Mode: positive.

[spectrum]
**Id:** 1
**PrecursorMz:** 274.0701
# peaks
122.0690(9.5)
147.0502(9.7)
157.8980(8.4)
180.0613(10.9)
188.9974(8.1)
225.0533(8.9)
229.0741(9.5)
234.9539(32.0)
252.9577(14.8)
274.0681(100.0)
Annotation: Best ion formula, uncertain: C12H13NNaO5+. This ion alone may not settle the call. It comes off at 108 s.

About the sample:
Source: Citrus sinensis
Acquired on: maXis 4G
Study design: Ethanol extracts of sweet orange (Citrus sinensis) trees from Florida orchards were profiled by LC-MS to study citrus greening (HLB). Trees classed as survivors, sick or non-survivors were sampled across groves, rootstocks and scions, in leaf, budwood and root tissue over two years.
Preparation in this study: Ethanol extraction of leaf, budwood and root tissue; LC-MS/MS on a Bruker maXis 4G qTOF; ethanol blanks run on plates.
Sample metadata: extract: ethanol; material: Roots; strain: Parson Brown scion; setting: orchard grove; disease rating: 3.5; health: Sick; genotype: rootstock Sour Orange
Dataset: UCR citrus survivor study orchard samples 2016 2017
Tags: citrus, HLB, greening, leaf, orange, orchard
